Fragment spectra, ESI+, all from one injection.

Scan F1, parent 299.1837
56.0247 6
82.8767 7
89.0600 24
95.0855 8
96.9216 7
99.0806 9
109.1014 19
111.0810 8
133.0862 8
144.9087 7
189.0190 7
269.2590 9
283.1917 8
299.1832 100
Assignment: Likely formula C14H28O5 ([M+Na]+, ion C14H28NaO5+). Class: Fatty Acyls. This ion alone may not settle the call. Eluted at 4.1 min.
Annotated peaks: m/z 299.1832 C14H28NaO5+ (precursor) | m/z 133.0862 C6H13O3+ | m/z 111.0810 C7H11O+ | m/z 109.1014 C8H13+ | m/z 99.0806 C6H11O+ | m/z 95.0855 C7H11+ | m/z 89.0600 C4H9O2+

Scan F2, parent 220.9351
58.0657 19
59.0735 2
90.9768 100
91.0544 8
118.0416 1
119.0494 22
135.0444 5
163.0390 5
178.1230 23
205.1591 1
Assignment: No formula scored well. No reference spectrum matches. Eluted at 0.2 min.

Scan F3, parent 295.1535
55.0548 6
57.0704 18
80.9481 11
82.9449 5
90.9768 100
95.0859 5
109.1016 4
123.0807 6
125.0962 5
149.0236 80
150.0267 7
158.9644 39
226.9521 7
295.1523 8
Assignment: By mass alone: 123.0807 C8H11O+, 57.0704 C4H9+, 55.0548 C4H7+. No formula scored well. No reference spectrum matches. Eluted at 4.4 min.

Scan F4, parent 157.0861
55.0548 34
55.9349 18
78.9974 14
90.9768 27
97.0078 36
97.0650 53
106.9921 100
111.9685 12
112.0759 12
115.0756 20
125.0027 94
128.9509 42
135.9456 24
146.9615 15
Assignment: Likely formula C8H12O3 ([M+H]+, ion C8H13O3+). Some main peaks are unassigned, so the spectrum may be mixed. Eluted at 2.7 min.

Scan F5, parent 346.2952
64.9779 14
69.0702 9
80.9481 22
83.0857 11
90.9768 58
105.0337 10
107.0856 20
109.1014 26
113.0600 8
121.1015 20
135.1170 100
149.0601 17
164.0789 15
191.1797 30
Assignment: Likely formula C19H36O4 ([M+NH4]+, ion C19H40NO4+). A better scan would help confirm this. Eluted at 5.5 min.
Annotated peaks: m/z 135.1170 C10H15+ | m/z 121.1015 C9H13+ | m/z 113.0600 C6H9O2+ | m/z 109.1014 C8H13+ | m/z 107.0856 C8H11+ | m/z 105.0337 C7H5O+ | m/z 83.0857 C6H11+ | m/z 69.0702 C5H9+

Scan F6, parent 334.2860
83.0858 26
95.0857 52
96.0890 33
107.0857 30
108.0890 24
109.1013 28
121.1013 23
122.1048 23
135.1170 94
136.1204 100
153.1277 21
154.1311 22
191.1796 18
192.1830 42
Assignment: By mass alone: 153.1277 C10H17O+, 135.1170 C10H15+, 121.1013 C9H13+, 109.1013 C8H13+, 107.0857 C8H11+, 95.0857 C7H11+, 83.0858 C6H11+. No formula scored well. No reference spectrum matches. Eluted at 4.6 min.

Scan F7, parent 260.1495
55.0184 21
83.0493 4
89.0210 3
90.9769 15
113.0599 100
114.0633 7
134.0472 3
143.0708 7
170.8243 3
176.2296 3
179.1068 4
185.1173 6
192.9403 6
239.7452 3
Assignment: [M+NH4]+ of C12H18O5; best candidate, uncertain: C=C(C)C(=O)OCCOCCOC(=O)C(=C)C. Eluted at 4.1 min.
Possible structures for C12H18O5 [M+NH4]+ (probability): 51% C=C(C)C(=O)OCCOCCOC(=O)C(=C)C | 49% something else
Annotated peaks: m/z 185.1173 C10H17O3+ | m/z 179.1068 C11H15O2+ | m/z 143.0708 C7H11O3+ | m/z 113.0599 C6H9O2+ | m/z 55.0184 C3H3O+

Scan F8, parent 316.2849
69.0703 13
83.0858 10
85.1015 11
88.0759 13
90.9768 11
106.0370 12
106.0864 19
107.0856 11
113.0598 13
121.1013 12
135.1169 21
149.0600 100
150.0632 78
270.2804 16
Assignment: Likely formula C18H34O3 ([M+NH4]+, ion C18H38NO3+). Eluted at 4.6 min.

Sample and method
Instrument: Q Exactive
Method: C18 positive mode DDA Q Exactive
Run type: blank
Study: Maternal Infant Mouse Antibiotics
Repository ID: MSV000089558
